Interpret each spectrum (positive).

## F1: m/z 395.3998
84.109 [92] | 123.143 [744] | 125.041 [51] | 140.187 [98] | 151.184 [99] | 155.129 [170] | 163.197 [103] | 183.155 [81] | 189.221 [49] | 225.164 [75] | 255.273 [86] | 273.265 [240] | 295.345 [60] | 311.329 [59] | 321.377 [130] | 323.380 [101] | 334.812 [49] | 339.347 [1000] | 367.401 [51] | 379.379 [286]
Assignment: Ion formula C25H51N2O+; adduct and structure open. This scan alone may not settle the call. Much of the strong signal is not assigned to this ion. It comes off at 1351 s.

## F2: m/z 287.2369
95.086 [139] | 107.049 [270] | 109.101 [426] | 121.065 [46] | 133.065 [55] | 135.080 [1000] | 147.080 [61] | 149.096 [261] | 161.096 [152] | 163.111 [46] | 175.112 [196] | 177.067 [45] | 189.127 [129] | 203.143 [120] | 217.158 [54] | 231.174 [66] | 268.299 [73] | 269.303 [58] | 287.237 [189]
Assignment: Likely formula C20H30O ([M+H]+, ion C20H31O+). Confidence 0.86. It comes off at 1393 s.
Annotated peaks: 95.086 = C7H11+; 107.049 = C7H7O+; 109.101 = C8H13+; 121.065 = C8H9O+; 133.065 = C9H9O+; 135.080 = C9H11O+; 147.080 = C10H11O+; 149.096 = C10H13O+; 161.096 = C11H13O+; 163.111 = C11H15O+; 175.112 = C12H15O+; 189.127 = C13H17O+ (loss of C7H14); 203.143 = C14H19O+ (loss of C6H12); 217.158 = C15H21O+ (loss of C5H10); 231.174 = C16H23O+ (loss of C4H8); 287.237 = precursor

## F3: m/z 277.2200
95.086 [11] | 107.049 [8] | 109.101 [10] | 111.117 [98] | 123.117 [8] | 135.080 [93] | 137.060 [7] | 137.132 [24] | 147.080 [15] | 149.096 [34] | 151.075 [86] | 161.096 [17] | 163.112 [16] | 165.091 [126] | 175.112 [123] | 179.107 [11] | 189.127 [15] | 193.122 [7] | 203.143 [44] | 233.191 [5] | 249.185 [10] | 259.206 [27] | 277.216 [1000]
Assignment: Formula: undetermined. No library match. It comes off at 1365 s.

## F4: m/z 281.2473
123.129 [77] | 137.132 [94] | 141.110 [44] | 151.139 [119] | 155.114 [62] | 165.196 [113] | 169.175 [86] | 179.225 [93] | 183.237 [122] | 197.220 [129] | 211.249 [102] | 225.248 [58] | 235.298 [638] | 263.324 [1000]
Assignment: Ion formula C18H33O2+; adduct and structure open. This scan alone may not settle the call. Much of the strong signal is not assigned to this ion. It comes off at 1360 s.

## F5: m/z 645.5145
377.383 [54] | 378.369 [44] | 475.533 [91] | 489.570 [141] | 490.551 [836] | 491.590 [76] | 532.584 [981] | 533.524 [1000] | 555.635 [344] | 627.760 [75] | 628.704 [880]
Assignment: Reads as inorganic or metal-containing ion. This scan alone may not settle the call. Confidence 0.77. It comes off at 1377 s.

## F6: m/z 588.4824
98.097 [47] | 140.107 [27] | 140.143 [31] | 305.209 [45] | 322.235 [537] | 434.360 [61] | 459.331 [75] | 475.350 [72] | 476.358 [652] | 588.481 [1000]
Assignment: Ranked ion formulas (unconfirmed): C33H66NO7+ 0.74. If C33H66NO7+: main product ions: 476.358 C25H50NO7+, 459.331 C25H47O7+. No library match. It comes off at 1389 s.

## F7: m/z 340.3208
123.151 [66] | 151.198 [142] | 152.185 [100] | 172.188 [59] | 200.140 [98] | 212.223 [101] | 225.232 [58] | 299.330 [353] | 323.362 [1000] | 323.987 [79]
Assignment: Ion formula C21H42NO2+; adduct and structure open. This scan alone may not settle the call. Much of the strong signal is not assigned to this ion. It comes off at 1398 s.

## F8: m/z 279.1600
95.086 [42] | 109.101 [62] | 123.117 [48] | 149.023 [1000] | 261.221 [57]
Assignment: Likely formula C16H22O4 ([M+H]+, ion C16H23O4+). Class: Benzene and substituted derivatives. Confidence 0.95. It comes off at 1355 s.
Structure candidates for C16H22O4 [M+H]+, most likely first: Dibutyl phthalate, CCCCOC(=O)c1ccccc1C(=O)OCCCC (30%); Diisobutyl phthalate, CC(C)COC(=O)c1ccccc1C(=O)OCC(C)C (7%); MEHP, CCCCC(CC)COC(=O)c1ccccc1C(=O)O (5%); none of these (58%)
Annotated peaks: 95.086 = C7H11+; 109.101 = C8H13+; 123.117 = C9H15+; 149.023 = C8H5O3+

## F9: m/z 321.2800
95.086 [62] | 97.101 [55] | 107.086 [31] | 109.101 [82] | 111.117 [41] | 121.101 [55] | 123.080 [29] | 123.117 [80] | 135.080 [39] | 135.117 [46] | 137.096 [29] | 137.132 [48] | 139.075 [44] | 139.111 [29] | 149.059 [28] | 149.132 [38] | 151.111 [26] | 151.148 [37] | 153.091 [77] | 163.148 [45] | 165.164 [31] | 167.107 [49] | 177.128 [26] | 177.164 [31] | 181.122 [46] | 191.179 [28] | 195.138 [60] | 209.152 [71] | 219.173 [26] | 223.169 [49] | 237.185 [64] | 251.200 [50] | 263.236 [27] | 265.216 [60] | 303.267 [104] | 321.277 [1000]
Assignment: Ion formula probably C21H37O2+. Confidence 0.74. It comes off at 1352 s.
Annotated peaks: 95.086 = C7H11+; 97.101 = C7H13+; 107.086 = C8H11+; 109.101 = C8H13+; 111.117 = C8H15+; 121.101 = C9H13+; 123.080 = C8H11O+; 123.117 = C9H15+; 135.080 = C9H11O+; 135.117 = C10H15+; 137.096 = C9H13O+; 137.132 = C10H17+; 139.075 = C8H11O2+; 139.111 = C9H15O+; 149.132 = C11H17+; 151.111 = C10H15O+; 151.148 = C11H19+; 153.091 = C9H13O2+; 163.148 = C12H19+; 165.164 = C12H21+; 167.107 = C10H15O2+; 177.128 = C12H17O+; 177.164 = C13H21+; 181.122 = C11H17O2+; 191.179 = C14H23+; 195.138 = C12H19O2+; 209.152 = C13H21O2+; 219.173 = C15H23O+; 223.169 = C14H23O2+ (loss of C7H14); 237.185 = C15H25O2+ (loss of C6H12); 251.200 = C16H27O2+ (loss of C5H10); 263.236 = C18H31O+ (loss of C3H6O); 265.216 = C17H29O2+ (loss of C4H8); 303.267 = C21H35O+ (loss of H2O); 321.277 = precursor

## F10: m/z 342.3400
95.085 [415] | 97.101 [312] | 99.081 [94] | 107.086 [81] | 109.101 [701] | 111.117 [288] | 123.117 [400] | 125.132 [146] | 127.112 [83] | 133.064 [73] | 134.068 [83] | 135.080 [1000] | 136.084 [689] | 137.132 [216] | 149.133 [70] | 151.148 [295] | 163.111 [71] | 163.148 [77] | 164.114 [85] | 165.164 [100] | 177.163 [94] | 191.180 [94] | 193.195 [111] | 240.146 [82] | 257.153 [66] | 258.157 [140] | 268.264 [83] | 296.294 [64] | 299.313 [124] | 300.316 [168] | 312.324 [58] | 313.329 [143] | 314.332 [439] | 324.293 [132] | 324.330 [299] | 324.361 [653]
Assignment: Mass differences fit H2O to 324.330. By mass alone: 137.132 C10H17+, 125.132 C9H17+, 123.117 C9H15+, 111.117 C8H15+, 109.101 C8H13+, 107.086 C8H11+, 97.101 C7H13+, 95.085 C7H11+. Formula: undetermined. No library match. It comes off at 1374 s.

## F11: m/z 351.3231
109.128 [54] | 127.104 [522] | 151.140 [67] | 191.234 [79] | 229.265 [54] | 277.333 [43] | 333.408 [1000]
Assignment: Ion formula probably C19H39N6+. This scan alone may not settle the call. Much of the strong signal is not assigned to this ion. It comes off at 1378 s.

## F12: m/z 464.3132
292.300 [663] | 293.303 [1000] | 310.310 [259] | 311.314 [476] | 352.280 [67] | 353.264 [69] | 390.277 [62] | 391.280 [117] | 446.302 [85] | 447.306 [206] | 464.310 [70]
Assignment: Ion formula C23H47NO6P+; adduct and structure open. It comes off at 1392 s.

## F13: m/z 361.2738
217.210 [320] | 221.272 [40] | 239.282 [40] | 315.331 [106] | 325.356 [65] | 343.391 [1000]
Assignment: Ion formula C23H37O3+; adduct and structure open. This scan alone may not settle the call. Much of the strong signal is not assigned to this ion. It comes off at 1384 s.

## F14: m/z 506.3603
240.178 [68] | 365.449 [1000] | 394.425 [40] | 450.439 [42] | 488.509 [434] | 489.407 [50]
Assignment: Ion formula probably C26H53NO6P+. This scan alone may not settle the call. Much of the strong signal is not assigned to this ion. It comes off at 1347 s.

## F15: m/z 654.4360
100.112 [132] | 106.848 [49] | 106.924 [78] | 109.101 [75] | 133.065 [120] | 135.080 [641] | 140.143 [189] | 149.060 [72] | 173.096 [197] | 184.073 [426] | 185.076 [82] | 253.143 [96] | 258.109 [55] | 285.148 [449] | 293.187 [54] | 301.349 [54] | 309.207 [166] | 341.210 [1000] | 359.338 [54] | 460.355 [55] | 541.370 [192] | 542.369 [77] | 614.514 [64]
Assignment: By mass alone: 140.143 C9H18N+, 109.101 C8H13+, 100.112 C6H14N+. Formula: undetermined. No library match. It comes off at 1372 s.

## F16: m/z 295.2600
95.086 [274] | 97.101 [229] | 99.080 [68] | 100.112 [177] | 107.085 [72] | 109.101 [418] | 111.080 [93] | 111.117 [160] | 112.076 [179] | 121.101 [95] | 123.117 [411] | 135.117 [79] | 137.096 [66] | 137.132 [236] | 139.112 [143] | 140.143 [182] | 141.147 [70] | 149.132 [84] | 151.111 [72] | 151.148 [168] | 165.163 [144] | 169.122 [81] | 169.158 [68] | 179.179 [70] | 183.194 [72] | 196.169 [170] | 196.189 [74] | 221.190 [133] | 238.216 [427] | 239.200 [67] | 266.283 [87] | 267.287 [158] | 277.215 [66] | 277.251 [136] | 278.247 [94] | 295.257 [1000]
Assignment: Mass differences fit H2O to 277.251. By mass alone: 95.086 C7H11+. Formula: undetermined. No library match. It comes off at 1353 s.

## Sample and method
Organism: Homo sapiens
MS platform: LTQ Orbitrap Velos
Time: 12 h
Treatment: mock infection
Method: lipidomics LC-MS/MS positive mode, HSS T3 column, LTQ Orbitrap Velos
Material: primary human airway epithelial cells
Title: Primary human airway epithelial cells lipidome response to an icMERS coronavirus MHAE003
